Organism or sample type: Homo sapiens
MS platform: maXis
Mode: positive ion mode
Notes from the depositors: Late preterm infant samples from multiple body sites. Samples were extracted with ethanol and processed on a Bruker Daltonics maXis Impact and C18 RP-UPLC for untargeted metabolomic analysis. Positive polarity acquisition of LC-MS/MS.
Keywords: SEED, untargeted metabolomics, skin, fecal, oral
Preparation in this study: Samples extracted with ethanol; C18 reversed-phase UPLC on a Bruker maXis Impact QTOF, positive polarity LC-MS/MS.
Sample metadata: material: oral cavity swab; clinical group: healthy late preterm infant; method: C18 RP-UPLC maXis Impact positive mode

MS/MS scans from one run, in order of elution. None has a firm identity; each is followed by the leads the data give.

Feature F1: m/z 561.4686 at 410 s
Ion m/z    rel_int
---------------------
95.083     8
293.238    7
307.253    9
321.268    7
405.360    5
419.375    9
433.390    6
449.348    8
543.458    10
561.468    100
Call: Mass differences fit H2O to 543.458. No confident formula. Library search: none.

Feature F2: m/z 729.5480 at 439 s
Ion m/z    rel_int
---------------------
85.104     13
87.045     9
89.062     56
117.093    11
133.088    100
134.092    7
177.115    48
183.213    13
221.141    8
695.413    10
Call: Low-mass fragments fit 89.062 C4H9O2+, 87.045 C4H7O2+. Commonly read as 89.062 (polyethylene glycol unit), though other structures fit. No confident formula. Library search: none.

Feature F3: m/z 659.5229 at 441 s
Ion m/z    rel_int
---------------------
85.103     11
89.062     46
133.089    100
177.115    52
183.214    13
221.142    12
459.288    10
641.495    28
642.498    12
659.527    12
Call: Tentative composition C39H72NaO6+. The call may need more than this one scan. Some main peaks are unassigned, so the spectrum may be mixed.

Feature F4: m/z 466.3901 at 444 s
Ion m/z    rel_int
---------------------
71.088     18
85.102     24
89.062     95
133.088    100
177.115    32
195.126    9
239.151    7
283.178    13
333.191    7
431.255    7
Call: Low-mass fragments fit 89.062 C4H9O2+, 85.102 C6H13+. Commonly read as 89.062 (polyethylene glycol unit), though other structures fit. No confident formula. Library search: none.

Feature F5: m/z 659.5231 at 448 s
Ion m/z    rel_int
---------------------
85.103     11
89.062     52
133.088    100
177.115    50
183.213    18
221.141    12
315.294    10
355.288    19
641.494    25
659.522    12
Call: Tentative composition C39H72NaO6+. The call may need more than this one scan. Some main peaks are unassigned, so the spectrum may be mixed.

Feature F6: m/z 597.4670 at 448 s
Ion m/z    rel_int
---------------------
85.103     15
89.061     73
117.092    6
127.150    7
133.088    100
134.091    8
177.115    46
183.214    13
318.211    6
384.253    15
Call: Low-mass fragments fit 127.150 C9H19+, 89.061 C4H9O2+, 85.103 C6H13+. Commonly read as 89.061 (polyethylene glycol unit), though other structures fit. No confident formula. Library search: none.

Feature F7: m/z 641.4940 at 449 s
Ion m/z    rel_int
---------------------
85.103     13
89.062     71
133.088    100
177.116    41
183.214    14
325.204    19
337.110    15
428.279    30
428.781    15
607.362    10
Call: Low-mass fragments fit 85.103 C6H13+. No confident formula. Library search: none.

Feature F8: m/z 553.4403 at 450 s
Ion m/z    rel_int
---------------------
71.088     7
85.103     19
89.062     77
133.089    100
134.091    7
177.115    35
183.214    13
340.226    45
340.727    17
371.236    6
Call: Tentative composition C28H61N2O8+. This ion alone may not settle the call.
Peaks:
371.236 C15H35N2O8+

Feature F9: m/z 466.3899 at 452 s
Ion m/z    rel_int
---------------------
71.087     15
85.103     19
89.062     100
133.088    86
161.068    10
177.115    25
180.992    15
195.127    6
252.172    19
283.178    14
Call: Low-mass fragments fit 89.062 C4H9O2+, 85.103 C6H13+, 71.087 C5H11+. Commonly read as 89.062 (polyethylene glycol unit), though other structures fit. No confident formula. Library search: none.

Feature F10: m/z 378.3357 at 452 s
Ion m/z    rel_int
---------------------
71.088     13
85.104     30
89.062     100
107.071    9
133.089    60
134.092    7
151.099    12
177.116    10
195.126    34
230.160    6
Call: Low-mass fragments fit 89.062 C4H9O2+, 71.088 C5H11+. Commonly read as 89.062 (polyethylene glycol unit), though other structures fit. No confident formula. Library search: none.

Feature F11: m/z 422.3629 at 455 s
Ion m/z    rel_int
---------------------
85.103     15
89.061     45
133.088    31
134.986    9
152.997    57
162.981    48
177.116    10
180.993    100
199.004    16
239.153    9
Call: Low-mass fragments fit 89.061 C4H9O2+, 85.103 C6H13+. Commonly read as 89.061 (polyethylene glycol unit), though other structures fit. No confident formula. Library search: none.

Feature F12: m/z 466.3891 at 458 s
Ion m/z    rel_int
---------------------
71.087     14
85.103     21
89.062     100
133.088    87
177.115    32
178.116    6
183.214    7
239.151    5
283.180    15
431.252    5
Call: Low-mass fragments fit 89.062 C4H9O2+, 85.103 C6H13+, 71.087 C5H11+. Commonly read as 89.062 (polyethylene glycol unit), though other structures fit. No confident formula. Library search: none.

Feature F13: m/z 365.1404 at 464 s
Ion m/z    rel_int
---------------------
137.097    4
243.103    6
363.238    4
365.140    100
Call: C20H22NaO5+; most likely C20H22O5 as [M+Na]+. No structure assigned. Class: Benzene and substituted derivatives. A better scan would help confirm this.
Peaks:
137.097 C9H13O+
243.103 C15H15O3+
365.140 C20H22NaO5+ (precursor)
Chance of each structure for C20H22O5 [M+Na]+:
Di(propylene glycol) dibenzoate, CC(COCC(C)OC(=O)c1ccccc1)OC(=O)c1ccccc1: 0.23
2-(2-benzoyloxypropoxy)propyl benzoate, CC(COC(=O)c1ccccc1)OCC(C)OC(=O)c1ccccc1: 0.16
3-(3-benzoyloxypropoxy)propyl benzoate, O=C(OCCCOCCCOC(=O)c1ccccc1)c1ccccc1: 0.12
2-(1-benzoyloxypropan-2-yloxy)propyl benzoate, CC(COC(=O)c1ccccc1)OC(C)COC(=O)c1ccccc1: 0.05
not listed: 0.44

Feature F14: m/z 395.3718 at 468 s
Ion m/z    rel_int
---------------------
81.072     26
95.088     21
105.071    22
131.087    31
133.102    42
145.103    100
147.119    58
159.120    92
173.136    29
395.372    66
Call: Tentative composition C29H47+. Class: Steroids and steroid derivatives. A better scan would help confirm this.
Peaks:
81.072 C6H9+
95.088 C7H11+
105.071 C8H9+
131.087 C10H11+
133.102 C10H13+
145.103 C11H13+
395.372 C29H47+ (precursor)

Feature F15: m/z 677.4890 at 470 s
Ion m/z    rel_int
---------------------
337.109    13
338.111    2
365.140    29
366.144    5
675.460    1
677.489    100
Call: Tentative composition C34H70NaO11+. This ion alone may not settle the call.

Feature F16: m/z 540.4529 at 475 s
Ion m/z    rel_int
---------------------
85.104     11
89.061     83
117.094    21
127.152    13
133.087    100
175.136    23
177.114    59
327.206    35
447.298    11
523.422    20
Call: Tentative composition C28H62NO8+. A better scan would help confirm this.
Peaks:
523.422 C28H59O8+ loss of NH3

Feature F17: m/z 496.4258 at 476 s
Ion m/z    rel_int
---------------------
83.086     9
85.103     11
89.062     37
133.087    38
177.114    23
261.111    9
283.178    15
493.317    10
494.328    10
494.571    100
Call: C26H58NO7+; most likely C26H54O7 as [M+NH4]+. No structure assigned. A better scan would help confirm this.
Peaks:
83.086 C6H11+
85.103 C6H13+
283.178 C12H27O7+
Chance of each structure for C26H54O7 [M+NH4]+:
3,6,9,12,15,18-Hexaoxadotriacontan-1-ol, CCCCCCCCCCCCCCOCCOCCOCCOCCOCCOCCO: 0.28
CCCCCCCCCCCCC(C)OCCOCCOCCOCCOCCOCCO (in silico): 0.05
not listed: 0.67

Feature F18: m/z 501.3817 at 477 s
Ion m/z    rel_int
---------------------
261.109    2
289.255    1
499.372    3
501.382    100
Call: Tentative composition C26H54NaO7+. This ion alone may not settle the call.

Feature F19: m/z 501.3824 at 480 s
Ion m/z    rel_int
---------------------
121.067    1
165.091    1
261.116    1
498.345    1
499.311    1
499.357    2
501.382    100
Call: Tentative composition C26H54NaO7+. This ion alone may not settle the call.

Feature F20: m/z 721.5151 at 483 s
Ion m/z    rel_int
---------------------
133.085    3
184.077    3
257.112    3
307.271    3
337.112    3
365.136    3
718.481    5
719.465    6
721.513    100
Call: Tentative composition C36H74NaO12+. This ion alone may not settle the call.

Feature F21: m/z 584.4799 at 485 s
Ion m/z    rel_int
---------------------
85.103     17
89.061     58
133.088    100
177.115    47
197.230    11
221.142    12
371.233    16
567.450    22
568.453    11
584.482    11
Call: Tentative composition C30H66NO9+. A better scan would help confirm this.
Peaks:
85.103 C6H13+
89.061 C4H9O2+
133.088 C6H13O3+
371.233 C16H35O9+
567.450 C30H63O9+ loss of NH3

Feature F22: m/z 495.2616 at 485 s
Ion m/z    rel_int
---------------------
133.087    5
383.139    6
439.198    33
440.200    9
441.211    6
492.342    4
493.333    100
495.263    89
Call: Tentative composition C30H40O4P+. A better scan would help confirm this.

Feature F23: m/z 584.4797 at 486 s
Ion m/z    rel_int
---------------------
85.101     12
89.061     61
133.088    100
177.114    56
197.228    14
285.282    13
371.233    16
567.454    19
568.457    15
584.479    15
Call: Tentative composition C30H66NO9+. A better scan would help confirm this.
Peaks:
85.101 C6H13+
89.061 C4H9O2+
197.228 C14H29+
285.282 C18H37O2+
371.233 C16H35O9+
567.454 C30H63O9+ loss of NH3
584.479 C30H66NO9+ (precursor)

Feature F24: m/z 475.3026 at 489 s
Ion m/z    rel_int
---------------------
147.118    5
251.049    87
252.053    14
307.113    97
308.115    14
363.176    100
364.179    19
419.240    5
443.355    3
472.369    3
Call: C28H44O4P+; most likely C28H43O4P as [M+H]+. No structure assigned. Class: Organic phosphoric acids and derivatives.
Peaks:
147.118 C11H15+
307.113 C16H20O4P+
363.176 C20H28O4P+
419.240 C24H36O4P+ loss of C4H8
Chance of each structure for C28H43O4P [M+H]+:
bis(2,4-ditert-butylphenyl) hydrogen phosphate, CC(C)(C)c1ccc(OP(=O)(O)Oc2ccc(C(C)(C)C)cc2C(C)(C)C)c(C(C)(C)C)c1: 0.30
bis(2,6-ditert-butylphenyl) hydrogen phosphate, CC(C)(C)c1cccc(C(C)(C)C)c1OP(=O)(O)Oc1c(C(C)(C)C)cccc1C(C)(C)C: 0.07
CC(C)(C)CC(C)(C)c1ccc(OP(=O)(O)Oc2ccc(C(C)(C)CC(C)(C)C)cc2)cc1: 0.04
bis(3,5-ditert-butylphenyl) hydrogen phosphate, CC(C)(C)c1cc(OP(=O)(O)Oc2cc(C(C)(C)C)cc(C(C)(C)C)c2)cc(C(C)(C)C)c1: 0.03
not listed: 0.56

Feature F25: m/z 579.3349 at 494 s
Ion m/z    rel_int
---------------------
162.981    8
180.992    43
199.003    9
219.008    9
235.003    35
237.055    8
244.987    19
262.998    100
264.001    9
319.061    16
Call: Tentative composition C28H52O10P+. A better scan would help confirm this.

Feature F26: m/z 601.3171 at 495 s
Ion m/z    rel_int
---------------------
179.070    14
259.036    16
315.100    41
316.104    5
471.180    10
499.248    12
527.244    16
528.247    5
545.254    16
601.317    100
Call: C28H51NaO10P+; most likely C28H51O10P as [M+Na]+. No structure assigned. A better scan would help confirm this.
Peaks:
471.180 C20H33NaO9P+
527.244 C24H41NaO9P+ loss of C4H10O
545.254 C24H43NaO10P+ loss of C4H8
601.317 C28H51NaO10P+ (precursor)

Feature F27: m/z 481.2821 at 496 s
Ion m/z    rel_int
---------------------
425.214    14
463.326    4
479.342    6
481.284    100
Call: Tentative composition C32H37N2O2+. A better scan would help confirm this.

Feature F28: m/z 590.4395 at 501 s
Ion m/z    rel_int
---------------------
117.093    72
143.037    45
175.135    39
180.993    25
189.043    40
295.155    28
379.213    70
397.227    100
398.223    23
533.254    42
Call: Low-mass fragments fit 117.093 C6H13O2+. Ranked ion formulas (unconfirmed): C35H60NO6+, score 0.21. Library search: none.

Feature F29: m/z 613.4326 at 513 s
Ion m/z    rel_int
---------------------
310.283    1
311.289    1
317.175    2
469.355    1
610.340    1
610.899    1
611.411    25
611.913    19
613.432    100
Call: Ion formula C32H62NaO9+; adduct and structure open. This ion alone may not settle the call.

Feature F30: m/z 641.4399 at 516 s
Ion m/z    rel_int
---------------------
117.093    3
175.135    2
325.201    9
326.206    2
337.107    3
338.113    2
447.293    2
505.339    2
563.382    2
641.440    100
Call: Low-mass fragments fit 117.093 C6H13O2+. No confident formula. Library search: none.

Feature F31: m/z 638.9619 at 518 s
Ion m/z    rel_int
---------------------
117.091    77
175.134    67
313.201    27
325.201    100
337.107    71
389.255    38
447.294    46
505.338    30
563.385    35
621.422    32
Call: No confident formula. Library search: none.

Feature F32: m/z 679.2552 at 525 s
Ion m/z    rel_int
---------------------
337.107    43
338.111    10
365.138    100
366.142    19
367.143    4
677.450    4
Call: Ranked ion formulas (unconfirmed): C40H39O10+, score 0.14. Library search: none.

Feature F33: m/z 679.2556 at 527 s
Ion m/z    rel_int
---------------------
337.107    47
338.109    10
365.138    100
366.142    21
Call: Ranked ion formulas (unconfirmed): C33H43O15+, score 0.19. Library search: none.

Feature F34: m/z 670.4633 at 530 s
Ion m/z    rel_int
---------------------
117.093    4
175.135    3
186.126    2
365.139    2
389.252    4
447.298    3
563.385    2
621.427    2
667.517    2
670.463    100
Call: Low-mass fragments fit 117.093 C6H13O2+. No confident formula. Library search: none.
